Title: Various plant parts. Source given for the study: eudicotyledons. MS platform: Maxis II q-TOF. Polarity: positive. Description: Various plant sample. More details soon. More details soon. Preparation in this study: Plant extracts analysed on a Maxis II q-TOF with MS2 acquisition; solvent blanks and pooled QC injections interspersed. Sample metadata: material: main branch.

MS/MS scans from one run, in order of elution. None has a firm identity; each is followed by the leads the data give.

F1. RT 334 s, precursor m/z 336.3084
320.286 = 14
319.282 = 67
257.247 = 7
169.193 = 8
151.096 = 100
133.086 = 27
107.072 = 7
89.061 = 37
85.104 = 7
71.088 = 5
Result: [M+NH4]+ of C18H38O4; a weak lead is Triethylene Glycol Monododecyl Ether, CCCCCCCCCCCCOCCOCCOCCO or something close to it.
Fragment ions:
151.096 C6H15O4+
257.247 C16H33O2+ (C2H9NO2 lost)
319.282 C18H39O4+ (NH3 lost)
Chance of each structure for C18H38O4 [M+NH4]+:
Triethylene Glycol Monododecyl Ether, CCCCCCCCCCCCOCCOCCOCCO: 70%
2-[2-[2-(10-methylundecoxy)ethoxy]ethoxy]ethanol, CC(C)CCCCCCCCCOCCOCCOCCO: 6%
2-[2-[2-(3-methylundecoxy)ethoxy]ethoxy]ethanol, CCCCCCCCC(C)CCOCCOCCOCCO: 5%
2-[2-[2-(9-methylundecoxy)ethoxy]ethoxy]ethanol, CCC(C)CCCCCCCCOCCOCCOCCO: 4%
2-[2-[2-(5-methylundecoxy)ethoxy]ethoxy]ethanol, CCCCCCC(C)CCCCOCCOCCOCCO: 3%
other: 12%

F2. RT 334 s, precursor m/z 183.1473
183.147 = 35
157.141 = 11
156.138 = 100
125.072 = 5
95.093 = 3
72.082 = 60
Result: C10H19N2O+; most likely C10H18N2O as [M+H]+. No structure assigned. This scan alone may not settle the call.
Fragment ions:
72.082 C4H10N+
125.072 C6H9N2O+ (C4H10 lost)
156.138 C9H18NO+ (HCN lost)
183.147 C10H19N2O+ precursor
Chance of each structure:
N-(1-cyano-2-methylpropyl)-3-methylbutanamide, CC(C)CC(=O)NC(C#N)C(C)C as [M+H]+: 7%
Valrocemide, CCCC(CCC)C(=O)NCC(N)=O as [M+H-H2O]+: 4%
N-(1-cyano-2-methylpropyl)-2,2-dimethylpropanamide, CC(C)C(C#N)NC(=O)C(C)(C)C as [M+H]+: 3%
other: 86%

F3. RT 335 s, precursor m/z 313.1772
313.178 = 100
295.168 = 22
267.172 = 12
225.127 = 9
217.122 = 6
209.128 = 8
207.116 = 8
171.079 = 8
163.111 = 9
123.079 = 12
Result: Composition C20H25O3+; not identified further. This scan alone may not settle the call.
Fragment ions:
123.079 C8H11O+
163.111 C11H15O+
171.079 C12H11O+
207.116 C16H15+
217.122 C14H17O2+ (C6H8O lost)
225.127 C16H17O+ (C4H8O2 lost)
267.172 C19H23O+ (CH2O2 lost)
295.168 C20H23O2+ (H2O lost)
313.178 C20H25O3+ precursor

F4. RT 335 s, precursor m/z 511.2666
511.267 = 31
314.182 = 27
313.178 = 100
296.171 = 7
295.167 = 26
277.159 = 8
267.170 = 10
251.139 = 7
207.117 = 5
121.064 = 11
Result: C30H39O7+; most likely C30H38O7 as [M+H]+. No structure assigned. This scan alone may not settle the call.
Fragment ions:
121.064 C8H9O+
207.117 C16H15+
277.159 C20H21O+
295.167 C20H23O2+
313.178 C20H25O3+
511.267 C30H39O7+ precursor

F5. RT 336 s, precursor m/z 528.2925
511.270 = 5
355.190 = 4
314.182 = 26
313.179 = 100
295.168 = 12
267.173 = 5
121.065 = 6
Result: Candidate ion formulas, none certain: C28H43NNaO7+, score 0.14.

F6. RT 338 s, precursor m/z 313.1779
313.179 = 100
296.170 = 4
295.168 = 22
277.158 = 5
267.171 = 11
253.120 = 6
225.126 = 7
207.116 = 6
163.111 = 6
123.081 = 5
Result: Composition C20H25O3+; not identified further. This scan alone may not settle the call.
Fragment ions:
123.081 C8H11O+
163.111 C11H15O+
207.116 C16H15+
225.126 C16H17O+ (C4H8O2 lost)
253.120 C17H17O2+ (C3H8O lost)
267.171 C19H23O+ (CH2O2 lost)
277.158 C20H21O+ (2 H2O lost)
295.168 C20H23O2+ (H2O lost)
313.179 C20H25O3+ precursor

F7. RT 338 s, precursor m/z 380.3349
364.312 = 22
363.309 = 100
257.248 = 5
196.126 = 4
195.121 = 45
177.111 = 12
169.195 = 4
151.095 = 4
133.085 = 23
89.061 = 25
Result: [M+NH4]+ of C20H42O5; a weak lead is 3,6,9,12-Tetraoxatetracosan-1-ol, CCCCCCCCCCCCOCCOCCOCCOCCO or something close to it. Class: Organooxygen compounds.
Fragment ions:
151.095 C6H15O4+
169.195 C12H25+
195.121 C8H19O5+
363.309 C20H43O5+ (NH3 lost)
Chance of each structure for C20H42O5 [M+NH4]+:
3,6,9,12-Tetraoxatetracosan-1-ol, CCCCCCCCCCCCOCCOCCOCCOCCO: 59%
other: 41%

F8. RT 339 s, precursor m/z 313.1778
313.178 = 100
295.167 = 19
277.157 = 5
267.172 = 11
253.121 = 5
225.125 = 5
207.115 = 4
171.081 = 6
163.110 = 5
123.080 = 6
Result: Composition C20H25O3+; not identified further. This scan alone may not settle the call.
Fragment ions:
123.080 C8H11O+
163.110 C11H15O+
171.081 C12H11O+
207.115 C16H15+
225.125 C16H17O+ (C4H8O2 lost)
253.121 C17H17O2+ (C3H8O lost)
267.172 C19H23O+ (CH2O2 lost)
277.157 C20H21O+ (2 H2O lost)
295.167 C20H23O2+ (H2O lost)
313.178 C20H25O3+ precursor

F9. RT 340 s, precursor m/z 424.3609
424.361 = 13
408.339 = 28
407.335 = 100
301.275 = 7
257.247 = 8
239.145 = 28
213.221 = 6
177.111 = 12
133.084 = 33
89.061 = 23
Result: [M+NH4]+ of C22H46O6; a weak lead is Laureth-5, CCCCCCCCCCCCOCCOCCOCCOCCOCCO or something close to it.
Fragment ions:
213.221 C14H29O+
407.335 C22H47O6+ (NH3 lost)
424.361 C22H50NO6+ precursor
Chance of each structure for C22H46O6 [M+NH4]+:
Laureth-5, CCCCCCCCCCCCOCCOCCOCCOCCOCCO: 59%
CCCCCCCCC(C)CCOCCOCCOCCOCCOCCO: 3%
other: 38%

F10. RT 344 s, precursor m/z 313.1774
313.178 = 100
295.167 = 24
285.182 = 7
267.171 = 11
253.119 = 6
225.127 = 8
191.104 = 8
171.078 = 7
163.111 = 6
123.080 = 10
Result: Composition C20H25O3+; not identified further. This scan alone may not settle the call.
Fragment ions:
123.080 C8H11O+
163.111 C11H15O+
191.104 C12H15O2+
225.127 C16H17O+ (C4H8O2 lost)
253.119 C17H17O2+ (C3H8O lost)
267.171 C19H23O+ (CH2O2 lost)
285.182 C19H25O2+ (CO lost)
295.167 C20H23O2+ (H2O lost)
313.178 C20H25O3+ precursor

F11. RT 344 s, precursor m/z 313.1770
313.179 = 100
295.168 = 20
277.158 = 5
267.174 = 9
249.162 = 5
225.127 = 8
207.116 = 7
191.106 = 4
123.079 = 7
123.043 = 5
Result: Composition C20H25O3+; not identified further. This scan alone may not settle the call.
Fragment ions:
123.043 C7H7O2+
123.079 C8H11O+
191.106 C12H15O2+
207.116 C16H15+
225.127 C16H17O+ (C4H8O2 lost)
249.162 C19H21+ (CH2O2 + H2O lost)
267.174 C19H23O+ (CH2O2 lost)
277.158 C20H21O+ (2 H2O lost)
295.168 C20H23O2+ (H2O lost)
313.179 C20H25O3+ precursor

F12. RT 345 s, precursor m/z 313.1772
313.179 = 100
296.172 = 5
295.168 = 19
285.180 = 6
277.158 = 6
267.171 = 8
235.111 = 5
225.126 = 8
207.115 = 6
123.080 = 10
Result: Composition C20H25O3+; not identified further. This scan alone may not settle the call.
Fragment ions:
123.080 C8H11O+
207.115 C16H15+
225.126 C16H17O+ (C4H8O2 lost)
235.111 C17H15O+ (C3H10O2 lost)
267.171 C19H23O+ (CH2O2 lost)
277.158 C20H21O+ (2 H2O lost)
295.168 C20H23O2+ (H2O lost)
313.179 C20H25O3+ precursor

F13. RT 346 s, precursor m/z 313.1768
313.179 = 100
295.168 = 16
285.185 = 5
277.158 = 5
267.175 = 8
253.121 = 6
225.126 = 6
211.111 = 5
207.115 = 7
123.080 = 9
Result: Tentative composition C20H25O3+.
Fragment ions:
123.080 C8H11O+
207.115 C16H15+
211.111 C15H15O+
225.126 C16H17O+ (C4H8O2 lost)
253.121 C17H17O2+ (C3H8O lost)
267.175 C19H23O+ (CH2O2 lost)
277.158 C20H21O+ (2 H2O lost)
285.185 C19H25O2+ (CO lost)
295.168 C20H23O2+ (H2O lost)
313.179 C20H25O3+ precursor

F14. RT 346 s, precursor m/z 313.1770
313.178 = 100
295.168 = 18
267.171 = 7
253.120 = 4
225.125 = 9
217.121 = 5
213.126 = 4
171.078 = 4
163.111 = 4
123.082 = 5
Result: Composition C20H25O3+; not identified further. This scan alone may not settle the call.
Fragment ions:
163.111 C11H15O+
213.126 C15H17O+
217.121 C14H17O2+ (C6H8O lost)
225.125 C16H17O+ (C4H8O2 lost)
253.120 C17H17O2+ (C3H8O lost)
267.171 C19H23O+ (CH2O2 lost)
295.168 C20H23O2+ (H2O lost)
313.178 C20H25O3+ precursor

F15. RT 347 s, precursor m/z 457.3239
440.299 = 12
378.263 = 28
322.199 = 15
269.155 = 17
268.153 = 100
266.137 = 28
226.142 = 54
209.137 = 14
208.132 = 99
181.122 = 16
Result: C24H45N2O6+; most likely C24H41NO6 as [M+NH4]+. No structure assigned.
Fragment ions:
181.122 C11H17O2+
208.132 C12H18NO2+
226.142 C12H20NO3+
268.153 C14H22NO4+
378.263 C22H36NO4+ (C2H9NO2 lost)
440.299 C24H42NO6+ (NH3 lost)

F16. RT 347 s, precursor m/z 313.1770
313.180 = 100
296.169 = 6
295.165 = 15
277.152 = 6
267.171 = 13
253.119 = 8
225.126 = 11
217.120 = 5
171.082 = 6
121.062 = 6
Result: Composition C20H25O3+; not identified further. This scan alone may not settle the call.

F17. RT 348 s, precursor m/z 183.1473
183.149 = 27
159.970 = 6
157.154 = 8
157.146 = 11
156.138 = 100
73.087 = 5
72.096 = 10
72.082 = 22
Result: C10H19N2O+; most likely C10H18N2O as [M+H]+. No structure assigned. This scan alone may not settle the call.
Fragment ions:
72.082 C4H10N+
156.138 C9H18NO+ (HCN lost)
183.149 C10H19N2O+ precursor
Chance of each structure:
N-(1-cyano-2-methylpropyl)-3-methylbutanamide, CC(C)CC(=O)NC(C#N)C(C)C as [M+H]+: 7%
Valrocemide, CCCC(CCC)C(=O)NCC(N)=O as [M+H-H2O]+: 4%
N-(1-cyano-2-methylpropyl)-2,2-dimethylpropanamide, CC(C)C(C#N)NC(=O)C(C)(C)C as [M+H]+: 3%
other: 86%

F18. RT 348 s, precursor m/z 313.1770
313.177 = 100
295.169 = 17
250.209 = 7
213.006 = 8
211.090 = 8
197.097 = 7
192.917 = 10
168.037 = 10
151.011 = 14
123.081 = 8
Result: Composition C20H25O3+; not identified further. This scan alone may not settle the call.

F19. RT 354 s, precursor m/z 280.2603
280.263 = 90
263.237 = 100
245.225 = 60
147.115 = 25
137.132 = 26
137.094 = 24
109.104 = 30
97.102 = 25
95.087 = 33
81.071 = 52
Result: Tentatively the lipid FA 18:2 amide (C18H33NO, [M+H]+).
Fragment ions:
81.071 C6H9+
97.102 C7H13+
137.132 C10H17+
147.115 C11H15+
245.225 C18H29+ (H2O + NH3 lost)
263.237 C18H31O+ (NH3 lost)
280.263 C18H34NO+ precursor

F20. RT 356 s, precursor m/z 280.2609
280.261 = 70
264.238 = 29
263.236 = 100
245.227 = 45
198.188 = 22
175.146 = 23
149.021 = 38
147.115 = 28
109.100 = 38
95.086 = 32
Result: Tentative composition C18H34NO+.
Fragment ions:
95.086 C7H11+
109.100 C8H13+
147.115 C11H15+
245.227 C18H29+ (H2O + NH3 lost)
263.236 C18H31O+ (NH3 lost)
280.261 C18H34NO+ precursor

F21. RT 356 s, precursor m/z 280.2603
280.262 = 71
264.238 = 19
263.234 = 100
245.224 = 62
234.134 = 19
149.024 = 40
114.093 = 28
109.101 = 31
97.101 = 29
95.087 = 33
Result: Tentatively the lipid FA 18:2 amide (C18H33NO, [M+H]+). This scan alone may not settle the call.
Fragment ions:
95.087 C7H11+
97.101 C7H13+
109.101 C8H13+
114.093 C6H12NO+
245.224 C18H29+ (H2O + NH3 lost)
263.234 C18H31O+ (NH3 lost)
280.262 C18H34NO+ precursor

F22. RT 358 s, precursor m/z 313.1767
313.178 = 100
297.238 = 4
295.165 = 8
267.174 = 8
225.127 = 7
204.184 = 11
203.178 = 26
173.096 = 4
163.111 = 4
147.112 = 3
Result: Tentative composition C20H25O3+. This scan alone may not settle the call.

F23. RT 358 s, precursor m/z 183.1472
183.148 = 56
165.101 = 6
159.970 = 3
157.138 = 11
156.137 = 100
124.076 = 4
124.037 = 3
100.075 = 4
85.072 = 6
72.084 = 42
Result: C10H19N2O+; most likely C10H18N2O as [M+H]+. No structure assigned. This scan alone may not settle the call.
Fragment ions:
124.076 C7H10NO+ (C3H9N lost)
156.137 C9H18NO+ (HCN lost)
183.148 C10H19N2O+ precursor
Chance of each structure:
N-(1-cyano-2-methylpropyl)-3-methylbutanamide, CC(C)CC(=O)NC(C#N)C(C)C as [M+H]+: 7%
Valrocemide, CCCC(CCC)C(=O)NCC(N)=O as [M+H-H2O]+: 4%
N-(1-cyano-2-methylpropyl)-2,2-dimethylpropanamide, CC(C)C(C#N)NC(=O)C(C)(C)C as [M+H]+: 3%
other: 86%

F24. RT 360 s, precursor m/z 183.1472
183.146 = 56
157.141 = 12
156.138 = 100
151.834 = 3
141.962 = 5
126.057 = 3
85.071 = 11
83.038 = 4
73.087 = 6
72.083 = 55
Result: C10H19N2O+; most likely C10H18N2O as [M+H]+. No structure assigned. This scan alone may not settle the call.
Fragment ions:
156.138 C9H18NO+ (HCN lost)
Chance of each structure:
N-(1-cyano-2-methylpropyl)-3-methylbutanamide, CC(C)CC(=O)NC(C#N)C(C)C as [M+H]+: 7%
Valrocemide, CCCC(CCC)C(=O)NCC(N)=O as [M+H-H2O]+: 4%
N-(1-cyano-2-methylpropyl)-2,2-dimethylpropanamide, CC(C)C(C#N)NC(=O)C(C)(C)C as [M+H]+: 3%
other: 86%

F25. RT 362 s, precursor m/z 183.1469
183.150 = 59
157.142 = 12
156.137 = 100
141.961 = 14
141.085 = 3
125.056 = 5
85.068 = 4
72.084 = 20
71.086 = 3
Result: C10H19N2O+; most likely C10H18N2O as [M+H]+. No structure assigned. This scan alone may not settle the call.
Fragment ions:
156.137 C9H18NO+ (HCN lost)
183.150 C10H19N2O+ precursor
Chance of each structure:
N-(1-cyano-2-methylpropyl)-3-methylbutanamide, CC(C)CC(=O)NC(C#N)C(C)C as [M+H]+: 7%
Valrocemide, CCCC(CCC)C(=O)NCC(N)=O as [M+H-H2O]+: 4%
N-(1-cyano-2-methylpropyl)-2,2-dimethylpropanamide, CC(C)C(C#N)NC(=O)C(C)(C)C as [M+H]+: 3%
other: 86%

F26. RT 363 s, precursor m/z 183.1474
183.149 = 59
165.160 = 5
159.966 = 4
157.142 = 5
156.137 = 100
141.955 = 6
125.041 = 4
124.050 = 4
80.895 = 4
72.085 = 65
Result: C10H19N2O+; most likely C10H18N2O as [M+H]+. No structure assigned. This scan alone may not settle the call.
Fragment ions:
156.137 C9H18NO+ (HCN lost)
183.149 C10H19N2O+ precursor
Chance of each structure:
N-(1-cyano-2-methylpropyl)-3-methylbutanamide, CC(C)CC(=O)NC(C#N)C(C)C as [M+H]+: 7%
Valrocemide, CCCC(CCC)C(=O)NCC(N)=O as [M+H-H2O]+: 4%
N-(1-cyano-2-methylpropyl)-2,2-dimethylpropanamide, CC(C)C(C#N)NC(=O)C(C)(C)C as [M+H]+: 3%
other: 86%

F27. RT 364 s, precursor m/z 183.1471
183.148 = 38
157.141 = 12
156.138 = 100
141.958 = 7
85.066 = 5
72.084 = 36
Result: C10H19N2O+; most likely C10H18N2O as [M+H]+. No structure assigned. This scan alone may not settle the call.
Fragment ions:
85.066 C5H9O+ (C5H10N2 lost)
156.138 C9H18NO+ (HCN lost)
183.148 C10H19N2O+ precursor
Chance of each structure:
N-(1-cyano-2-methylpropyl)-3-methylbutanamide, CC(C)CC(=O)NC(C#N)C(C)C as [M+H]+: 7%
Valrocemide, CCCC(CCC)C(=O)NCC(N)=O as [M+H-H2O]+: 4%
N-(1-cyano-2-methylpropyl)-2,2-dimethylpropanamide, CC(C)C(C#N)NC(=O)C(C)(C)C as [M+H]+: 3%
other: 86%

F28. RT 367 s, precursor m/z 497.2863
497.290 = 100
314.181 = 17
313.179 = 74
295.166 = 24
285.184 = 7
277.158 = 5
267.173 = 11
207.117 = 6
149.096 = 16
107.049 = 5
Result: Tentative composition C30H41O6+. Another ion of the same compound would help confirm this.
Fragment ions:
107.049 C7H7O+
149.096 C10H13O+
207.117 C16H15+
267.173 C19H23O+
277.158 C20H21O+
285.184 C19H25O2+
295.166 C20H23O2+
313.179 C20H25O3+
497.290 C30H41O6+ precursor

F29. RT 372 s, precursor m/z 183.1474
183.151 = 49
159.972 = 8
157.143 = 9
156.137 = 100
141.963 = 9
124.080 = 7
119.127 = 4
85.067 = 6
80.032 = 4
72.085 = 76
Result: C10H19N2O+; most likely C10H18N2O as [M+H]+. No structure assigned. This scan alone may not settle the call.
Fragment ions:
156.137 C9H18NO+ (HCN lost)
183.151 C10H19N2O+ precursor

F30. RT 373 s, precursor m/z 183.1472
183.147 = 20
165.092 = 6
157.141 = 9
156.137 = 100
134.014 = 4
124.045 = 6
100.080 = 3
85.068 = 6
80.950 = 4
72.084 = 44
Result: C10H19N2O+; most likely C10H18N2O as [M+H]+. No structure assigned. This scan alone may not settle the call.
Fragment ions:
156.137 C9H18NO+ (HCN lost)
183.147 C10H19N2O+ precursor

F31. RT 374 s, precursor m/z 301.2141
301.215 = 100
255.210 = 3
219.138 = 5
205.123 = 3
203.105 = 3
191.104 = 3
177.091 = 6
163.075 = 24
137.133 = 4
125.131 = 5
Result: C20H29O2+; most likely C20H28O2 as [M+H]+. No structure assigned.
Fragment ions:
125.131 C9H17+
137.133 C10H17+
163.075 C10H11O2+
177.091 C11H13O2+
191.104 C12H15O2+
203.105 C13H15O2+ (C7H14 lost)
205.123 C13H17O2+ (C7H12 lost)
219.138 C14H19O2+ (C6H10 lost)
255.210 C19H27+ (CH2O2 lost)
301.215 C20H29O2+ precursor
Chance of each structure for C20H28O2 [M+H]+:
Jolkinolide E, CC1=C2C=C3CCC4C(C)(C)CCCC4(C)C3CC2OC1=O: 9%
CC1(C)CCCC2(C)C3CC(C4=CCOC4=O)CC3=CCC12: 4%
other: 87%

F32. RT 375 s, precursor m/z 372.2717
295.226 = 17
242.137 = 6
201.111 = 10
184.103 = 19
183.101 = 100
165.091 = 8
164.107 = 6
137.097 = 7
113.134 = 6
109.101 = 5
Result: Candidate ion formulas, none certain: C20H38NO5+, score 0.34.

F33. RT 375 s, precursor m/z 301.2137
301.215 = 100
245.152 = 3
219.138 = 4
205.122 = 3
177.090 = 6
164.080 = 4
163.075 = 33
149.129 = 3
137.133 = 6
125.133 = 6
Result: C20H29O2+; most likely C20H28O2 as [M+H]+. No structure assigned.
Fragment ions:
125.133 C9H17+
137.133 C10H17+
163.075 C10H11O2+
177.090 C11H13O2+
205.122 C13H17O2+ (C7H12 lost)
219.138 C14H19O2+ (C6H10 lost)
245.152 C16H21O2+ (C4H8 lost)
301.215 C20H29O2+ precursor
Chance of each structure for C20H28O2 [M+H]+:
Jolkinolide E, CC1=C2C=C3CCC4C(C)(C)CCCC4(C)C3CC2OC1=O: 9%
CC1(C)CCCC2(C)C3CC(C4=CCOC4=O)CC3=CCC12: 4%
other: 87%

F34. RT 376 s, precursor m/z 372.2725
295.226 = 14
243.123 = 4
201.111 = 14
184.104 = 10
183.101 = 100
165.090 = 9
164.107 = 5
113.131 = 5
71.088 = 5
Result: Candidate ion formulas, none certain: C20H38NO5+, score 0.70. If C20H38NO5+: fragments: 295.226 C18H31O3+, 201.111 C10H17O4+, 183.101 C10H15O3+, 165.090 C10H13O2+, 164.107 C10H14NO+, 113.131 C8H17+.
